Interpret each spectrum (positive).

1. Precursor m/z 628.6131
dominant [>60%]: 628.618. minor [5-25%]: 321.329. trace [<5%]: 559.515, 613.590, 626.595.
Likely inorganic or metal-containing ion.

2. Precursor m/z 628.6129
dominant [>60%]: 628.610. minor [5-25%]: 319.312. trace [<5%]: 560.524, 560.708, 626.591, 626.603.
Likely inorganic or metal-containing ion.

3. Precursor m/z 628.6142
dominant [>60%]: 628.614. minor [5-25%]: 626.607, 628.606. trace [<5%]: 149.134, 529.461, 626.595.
Likely inorganic or metal-containing ion.

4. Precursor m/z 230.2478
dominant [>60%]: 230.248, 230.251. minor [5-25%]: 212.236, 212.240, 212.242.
Tentative composition C14H32NO+.

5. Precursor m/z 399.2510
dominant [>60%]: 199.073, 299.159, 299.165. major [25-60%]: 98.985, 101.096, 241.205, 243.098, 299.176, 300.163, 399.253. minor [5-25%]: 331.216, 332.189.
[M+H]+ of C18H39O7P: Tri(butoxyethyl)phosphate, CCCCOCCOP(=O)(OCCOCCCC)OCCOCCCC, or an isomer much like it.

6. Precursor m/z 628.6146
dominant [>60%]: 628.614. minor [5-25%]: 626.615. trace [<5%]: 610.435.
Likely inorganic or metal-containing ion. This scan alone may not settle the call.

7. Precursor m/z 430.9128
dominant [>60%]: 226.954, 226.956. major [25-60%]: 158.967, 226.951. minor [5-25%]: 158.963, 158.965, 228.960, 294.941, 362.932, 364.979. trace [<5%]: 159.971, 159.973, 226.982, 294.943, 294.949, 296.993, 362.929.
Likely inorganic or metal-containing ion.

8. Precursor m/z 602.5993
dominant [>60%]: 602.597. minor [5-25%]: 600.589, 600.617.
Likely inorganic or metal-containing ion.

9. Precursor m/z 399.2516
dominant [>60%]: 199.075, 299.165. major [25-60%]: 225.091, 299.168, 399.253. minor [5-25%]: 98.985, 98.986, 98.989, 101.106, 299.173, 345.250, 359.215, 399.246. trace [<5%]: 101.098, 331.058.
Ion formula C18H40O7P+; adduct and structure open. Some main peaks are unassigned, so the spectrum may be mixed.

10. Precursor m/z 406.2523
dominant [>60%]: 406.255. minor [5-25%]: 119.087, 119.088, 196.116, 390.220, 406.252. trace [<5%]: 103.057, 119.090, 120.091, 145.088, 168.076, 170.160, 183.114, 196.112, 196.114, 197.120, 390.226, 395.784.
Tentative composition C30H32N+. This scan alone may not settle the call.

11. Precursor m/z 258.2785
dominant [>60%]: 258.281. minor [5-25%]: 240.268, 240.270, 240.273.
Tentative composition C16H36NO+.
Peaks: 240.268: C16H34N+ (loss of H2O); 240.270: C16H34N+ (loss of H2O); 258.281: precursor

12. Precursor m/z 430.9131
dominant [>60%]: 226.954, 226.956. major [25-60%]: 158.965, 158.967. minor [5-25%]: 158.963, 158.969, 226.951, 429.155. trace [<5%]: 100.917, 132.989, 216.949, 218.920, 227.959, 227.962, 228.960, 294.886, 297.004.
Likely inorganic or metal-containing ion.

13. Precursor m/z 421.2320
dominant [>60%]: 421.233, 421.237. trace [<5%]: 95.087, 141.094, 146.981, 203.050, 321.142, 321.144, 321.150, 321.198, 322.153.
[M+Na]+ of C18H39O7P; best candidate, uncertain: Tri(butoxyethyl)phosphate, CCCCOCCOP(=O)(OCCOCCCC)OCCOCCCC. Class: Organic phosphoric acids and derivatives.
Peaks: 95.087: C7H11+; 146.981: C2H5NaO4P+; 321.142: C12H27NaO6P+; 321.144: C12H27NaO6P+; 421.233: precursor; 421.237: precursor
Possible structures for C18H39O7P [M+Na]+ (probability): 0.68 Tri(butoxyethyl)phosphate, CCCCOCCOP(=O)(OCCOCCCC)OCCOCCCC; 0.04 2-[2-(2-dodecoxyethoxy)ethoxy]ethyl dihydrogen phosphate, CCCCCCCCCCCCOCCOCCOCCOP(=O)(O)O; 0.28 other

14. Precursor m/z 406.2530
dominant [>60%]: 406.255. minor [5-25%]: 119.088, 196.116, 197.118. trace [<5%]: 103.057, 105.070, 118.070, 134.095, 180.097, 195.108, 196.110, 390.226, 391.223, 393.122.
Tentative composition C30H32N+.

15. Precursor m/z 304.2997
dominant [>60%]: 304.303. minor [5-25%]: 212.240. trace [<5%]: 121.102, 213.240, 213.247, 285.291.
Tentative composition C21H38N+.

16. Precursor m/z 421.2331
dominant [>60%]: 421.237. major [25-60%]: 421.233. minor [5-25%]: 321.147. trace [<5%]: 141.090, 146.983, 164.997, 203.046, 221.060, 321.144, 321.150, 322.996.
Ion formula C18H39NaO7P+; adduct and structure open.

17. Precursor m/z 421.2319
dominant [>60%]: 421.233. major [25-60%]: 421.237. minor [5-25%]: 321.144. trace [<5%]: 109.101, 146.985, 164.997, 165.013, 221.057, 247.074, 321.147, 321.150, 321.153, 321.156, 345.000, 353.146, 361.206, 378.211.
[M+Na]+ of C18H39O7P: Tri(butoxyethyl)phosphate, CCCCOCCOP(=O)(OCCOCCCC)OCCOCCCC, or an isomer much like it.

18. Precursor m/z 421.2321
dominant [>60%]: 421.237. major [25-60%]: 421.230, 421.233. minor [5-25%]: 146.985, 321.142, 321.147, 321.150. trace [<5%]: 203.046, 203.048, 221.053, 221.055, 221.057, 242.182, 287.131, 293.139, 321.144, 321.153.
Ion formula C18H39NaO7P+; adduct and structure open.

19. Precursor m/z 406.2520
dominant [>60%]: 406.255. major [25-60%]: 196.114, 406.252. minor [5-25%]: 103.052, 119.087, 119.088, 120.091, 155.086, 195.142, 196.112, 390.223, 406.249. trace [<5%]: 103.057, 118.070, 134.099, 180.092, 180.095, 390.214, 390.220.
Tentative composition C30H32N+.

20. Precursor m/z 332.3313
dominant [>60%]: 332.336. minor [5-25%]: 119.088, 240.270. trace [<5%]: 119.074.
[M]+ of C23H42N; a weak lead is Benzyl-dimethyl-tetradecylammonium, CCCCCCCCCCCCCC[N+](C)(C)Cc1ccccc1 or something close to it.

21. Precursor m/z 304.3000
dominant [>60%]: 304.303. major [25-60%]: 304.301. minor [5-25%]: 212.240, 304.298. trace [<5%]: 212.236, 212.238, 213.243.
Tentative composition C21H38N+. This scan alone may not settle the call.

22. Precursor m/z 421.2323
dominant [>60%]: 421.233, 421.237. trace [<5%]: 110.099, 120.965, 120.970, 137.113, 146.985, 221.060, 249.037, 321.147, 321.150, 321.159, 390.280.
[M+Na]+ of C18H39O7P; best candidate, uncertain: Tri(butoxyethyl)phosphate, CCCCOCCOP(=O)(OCCOCCCC)OCCOCCCC.

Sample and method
Listed for the study as a whole: Penicillium atramentosum, Vibrio cholerae O1 biovar El Tor
MS platform: timsTOF fleX
Preparation in this study: LC-TIMS-MS/MS and MALDI-TIMS-qTOF imaging on a timsTOF fleX; samples at 1 mg/mL in methanol.
Study design: Raw timsTOF fleX data were converted to open formats (mzML, imzML) with the TIMSCONVERT workflow to preserve ion mobility data. Samples include extracts from Penicillium atramentosum and Vibrio cholerae, alongside a methanol solvent control.
Sample metadata: method: timsTOF fleX
Study: TIMSCONVERT Raw Data LC-TIMS-MS/MS MALDI-TIMS-qTOF-DD MAALDI-TIMS-qTOF-IMS
Tags: timsconvert, penicillium, vibrio cholerae
